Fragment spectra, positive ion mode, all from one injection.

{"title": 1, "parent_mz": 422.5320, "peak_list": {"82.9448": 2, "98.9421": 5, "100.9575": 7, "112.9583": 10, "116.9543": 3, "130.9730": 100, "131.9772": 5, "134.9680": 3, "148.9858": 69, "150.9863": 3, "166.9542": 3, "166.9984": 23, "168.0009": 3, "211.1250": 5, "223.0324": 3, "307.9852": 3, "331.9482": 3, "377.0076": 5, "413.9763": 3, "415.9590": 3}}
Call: Reads as inorganic or metal-containing ion. Confidence 0.80. Eluted at 0.1 min.

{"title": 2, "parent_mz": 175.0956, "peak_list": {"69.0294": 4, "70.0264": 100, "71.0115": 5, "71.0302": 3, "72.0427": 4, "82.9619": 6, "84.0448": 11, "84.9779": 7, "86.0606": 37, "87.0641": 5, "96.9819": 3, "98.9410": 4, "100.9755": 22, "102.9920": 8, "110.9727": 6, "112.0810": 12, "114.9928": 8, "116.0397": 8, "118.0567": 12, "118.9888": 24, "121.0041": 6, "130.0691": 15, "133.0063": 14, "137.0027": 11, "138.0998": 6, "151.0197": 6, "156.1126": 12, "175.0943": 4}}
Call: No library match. No formula scored well. Eluted at 0.2 min.

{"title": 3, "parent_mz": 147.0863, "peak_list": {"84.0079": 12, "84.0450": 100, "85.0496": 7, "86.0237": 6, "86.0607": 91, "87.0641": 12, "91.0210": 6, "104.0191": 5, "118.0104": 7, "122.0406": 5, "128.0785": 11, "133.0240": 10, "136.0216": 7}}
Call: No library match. No formula scored well. Fragments with one fitting formula: 86.0237 C3H4NO2+. Eluted at 0.2 min.

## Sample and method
Organism listed for the study: Skin microbe isolates
Acquired on: impact HD
Preparation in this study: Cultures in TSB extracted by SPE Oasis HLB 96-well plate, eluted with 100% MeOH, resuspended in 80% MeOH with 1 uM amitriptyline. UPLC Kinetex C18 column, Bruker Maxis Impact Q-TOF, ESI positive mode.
Material: culture extract of skin isolate
Extract: SPE HLB, 100% MeOH elution
Setting: human skin isolate
Medium: TSB
Study: Human Skin Microbiome Isolates
Keywords: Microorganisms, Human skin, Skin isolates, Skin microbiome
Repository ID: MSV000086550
